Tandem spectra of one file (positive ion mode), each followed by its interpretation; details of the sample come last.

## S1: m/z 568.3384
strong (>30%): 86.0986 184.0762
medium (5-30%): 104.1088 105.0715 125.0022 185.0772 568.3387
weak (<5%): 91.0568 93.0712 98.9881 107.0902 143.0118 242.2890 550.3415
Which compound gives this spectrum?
A weak lead: LPC 22:6, C30H50NO7P, [M+H]+. It comes off at 206 s.
Peak assignments: 105.0715 C8H9+; 184.0762 C12H10NO+; 568.3387 C30H51NO7P+ precursor

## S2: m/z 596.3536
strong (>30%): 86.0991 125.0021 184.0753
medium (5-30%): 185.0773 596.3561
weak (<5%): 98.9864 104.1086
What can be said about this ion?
Likely the lipid PC 20:1;O2 (C28H54NO10P, [M+H]+). It comes off at 209 s.
Peak assignments: 104.1086 C5H14NO+; 596.3561 C28H55NO10P+ precursor

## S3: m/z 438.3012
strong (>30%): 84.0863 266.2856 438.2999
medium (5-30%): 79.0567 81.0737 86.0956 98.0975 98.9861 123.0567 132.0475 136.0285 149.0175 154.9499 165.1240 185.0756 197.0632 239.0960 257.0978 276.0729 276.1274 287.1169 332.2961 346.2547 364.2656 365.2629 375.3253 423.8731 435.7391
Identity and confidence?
The ion is C21H45NO6P+. A better scan would help confirm this. Much of the strong signal is not assigned to this ion. It comes off at 210 s.

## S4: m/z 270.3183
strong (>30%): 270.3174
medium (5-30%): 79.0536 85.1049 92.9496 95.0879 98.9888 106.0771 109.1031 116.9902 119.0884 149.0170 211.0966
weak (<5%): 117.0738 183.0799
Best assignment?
Ion formula probably C18H40N+. A better scan would help confirm this. It comes off at 212 s.

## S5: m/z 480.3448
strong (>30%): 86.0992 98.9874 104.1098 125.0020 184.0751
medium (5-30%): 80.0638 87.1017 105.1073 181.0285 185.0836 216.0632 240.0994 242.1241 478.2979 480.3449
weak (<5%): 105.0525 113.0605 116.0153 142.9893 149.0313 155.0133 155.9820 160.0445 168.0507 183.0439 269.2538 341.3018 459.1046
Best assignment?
Ion C24H51NO6P+, likely [M+H]+ of C24H50NO6P; structure open. It comes off at 212 s.

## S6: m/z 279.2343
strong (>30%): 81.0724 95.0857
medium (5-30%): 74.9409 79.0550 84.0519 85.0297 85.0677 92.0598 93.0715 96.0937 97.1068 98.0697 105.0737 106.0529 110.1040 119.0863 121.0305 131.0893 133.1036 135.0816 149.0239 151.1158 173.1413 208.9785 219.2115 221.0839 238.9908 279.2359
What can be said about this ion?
Ion formula probably C18H31O2+. Much of the strong signal is not assigned to this ion. It comes off at 214 s.

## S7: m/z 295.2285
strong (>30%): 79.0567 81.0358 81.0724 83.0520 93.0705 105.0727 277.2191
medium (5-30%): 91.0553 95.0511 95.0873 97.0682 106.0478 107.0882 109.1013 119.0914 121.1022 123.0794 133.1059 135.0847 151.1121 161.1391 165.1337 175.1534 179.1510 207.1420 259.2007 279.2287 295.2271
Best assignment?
The ion is C18H31O3+. A better scan would help confirm this. Much of the strong signal is not assigned to this ion. It comes off at 216 s.

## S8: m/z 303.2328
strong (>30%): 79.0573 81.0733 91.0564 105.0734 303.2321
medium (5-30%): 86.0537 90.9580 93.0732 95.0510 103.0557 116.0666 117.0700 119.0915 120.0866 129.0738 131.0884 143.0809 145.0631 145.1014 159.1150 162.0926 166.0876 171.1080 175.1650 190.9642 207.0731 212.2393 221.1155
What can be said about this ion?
Ion formula probably C20H31O2+. Much of the strong signal is not assigned to this ion. It comes off at 217 s.

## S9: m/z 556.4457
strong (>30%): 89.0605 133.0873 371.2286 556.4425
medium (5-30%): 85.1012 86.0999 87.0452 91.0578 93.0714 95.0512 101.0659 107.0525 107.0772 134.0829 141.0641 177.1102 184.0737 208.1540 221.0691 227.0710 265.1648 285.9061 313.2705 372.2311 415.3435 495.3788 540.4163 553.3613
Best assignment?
Ion formula probably C28H62NO9+. It comes off at 225 s.
Chance of each structure for C28H58O9 [M+NH4]+: Octaethylene glycol monododecyl ether, CCCCCCCCCCCCOCCOCCOCCOCCOCCOCCOCCOCCO, p=0.47; none of these, p=0.53
Peak assignments: 85.1012 C6H13+; 87.0452 C4H7O2+; 89.0605 C4H9O2+; 93.0714 C7H9+; 133.0873 C6H13O3+; 208.1540 C9H22NO4+; 265.1648 C12H25O6+; 371.2286 C16H35O9+; 540.4163 C27H58NO9+; 556.4425 C28H62NO9+ precursor

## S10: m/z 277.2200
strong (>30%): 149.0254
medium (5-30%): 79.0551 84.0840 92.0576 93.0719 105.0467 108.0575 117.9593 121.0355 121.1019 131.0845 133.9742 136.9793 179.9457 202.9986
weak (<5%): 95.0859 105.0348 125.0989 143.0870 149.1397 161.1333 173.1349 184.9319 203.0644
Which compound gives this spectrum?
Unassigned. It comes off at 225 s.

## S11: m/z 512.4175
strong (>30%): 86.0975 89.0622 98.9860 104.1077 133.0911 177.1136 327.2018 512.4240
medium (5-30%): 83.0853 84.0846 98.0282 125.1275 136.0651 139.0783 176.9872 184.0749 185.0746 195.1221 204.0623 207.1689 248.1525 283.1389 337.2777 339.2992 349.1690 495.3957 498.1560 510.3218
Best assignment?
By mass alone: 104.1077 C5H14NO+, 86.0975 C5H12N+, 83.0853 C6H11+. Often a marker: 104.1077 (choline); isomers are possible. It comes off at 226 s.

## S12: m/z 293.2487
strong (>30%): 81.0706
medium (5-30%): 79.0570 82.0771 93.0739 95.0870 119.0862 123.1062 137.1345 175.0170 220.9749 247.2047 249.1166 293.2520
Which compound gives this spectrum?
Ion C19H33O2+, likely [M+H]+ of C19H32O2; structure open. It comes off at 235 s.
Peak assignments: 81.0706 C6H9+; 95.0870 C7H11+; 119.0862 C9H11+; 247.2047 C17H27O+

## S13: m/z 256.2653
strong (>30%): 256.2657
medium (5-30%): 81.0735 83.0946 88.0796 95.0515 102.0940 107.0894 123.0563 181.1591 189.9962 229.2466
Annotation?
The ion is C16H34NO+. A better scan would help confirm this. It comes off at 241 s.

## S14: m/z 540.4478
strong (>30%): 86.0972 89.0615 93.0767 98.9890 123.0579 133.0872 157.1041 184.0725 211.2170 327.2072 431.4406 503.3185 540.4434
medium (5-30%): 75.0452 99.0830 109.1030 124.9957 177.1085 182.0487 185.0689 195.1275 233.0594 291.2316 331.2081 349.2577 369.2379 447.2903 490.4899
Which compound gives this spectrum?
By mass alone: 86.0972 C5H12N+, 75.0452 C3H7O2+. It comes off at 243 s.

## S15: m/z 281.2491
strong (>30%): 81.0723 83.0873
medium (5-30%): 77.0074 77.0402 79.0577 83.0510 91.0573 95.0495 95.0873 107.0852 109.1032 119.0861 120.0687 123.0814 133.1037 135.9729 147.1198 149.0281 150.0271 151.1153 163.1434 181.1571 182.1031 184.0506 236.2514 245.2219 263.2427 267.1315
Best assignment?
Ion C18H33O2+, likely [M+H]+ of C18H32O2; structure open. Much of the strong signal is not assigned to this ion. It comes off at 247 s.

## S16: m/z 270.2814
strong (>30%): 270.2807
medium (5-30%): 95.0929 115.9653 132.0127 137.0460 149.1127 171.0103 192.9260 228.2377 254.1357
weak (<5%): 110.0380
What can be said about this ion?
Ion formula probably C17H36NO+. A better scan would help confirm this. It comes off at 254 s.

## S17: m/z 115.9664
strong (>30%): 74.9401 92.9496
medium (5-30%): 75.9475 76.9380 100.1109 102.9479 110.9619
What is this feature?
Reads as inorganic or metal-containing ion. It comes off at 262 s.

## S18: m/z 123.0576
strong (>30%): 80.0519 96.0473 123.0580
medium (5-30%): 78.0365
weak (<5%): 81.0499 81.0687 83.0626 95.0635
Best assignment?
Precursor loses HCN to 96.0473, HNCO to 80.0519. It comes off at 265 s.

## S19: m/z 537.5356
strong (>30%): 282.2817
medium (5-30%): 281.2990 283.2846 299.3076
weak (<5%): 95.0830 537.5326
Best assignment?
Tentatively N-[2-(hexadecanoylamino)ethyl]hexadecanamide, CCCCCCCCCCCCCCCC(=O)NCCNC(=O)CCCCCCCCCCCCCCC or a related isomer (C34H68N2O2, [M+H]+). Class: Fatty Acyls. It comes off at 321 s.
Chance of each structure for C34H68N2O2 [M+H]+: N-[2-(hexadecanoylamino)ethyl]hexadecanamide, CCCCCCCCCCCCCCCC(=O)NCCNC(=O)CCCCCCCCCCCCCCC, p=0.68; none of these, p=0.32
Peak assignments: 282.2817 C18H36NO+; 299.3076 C18H39N2O+; 537.5326 C34H69N2O2+ precursor

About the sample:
Source: Mus musculus
Acquired on: maXis
Study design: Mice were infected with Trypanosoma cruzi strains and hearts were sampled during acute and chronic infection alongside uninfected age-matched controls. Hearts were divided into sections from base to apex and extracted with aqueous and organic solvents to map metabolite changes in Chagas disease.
Health: uninfected control
Material: heart tissue
Title: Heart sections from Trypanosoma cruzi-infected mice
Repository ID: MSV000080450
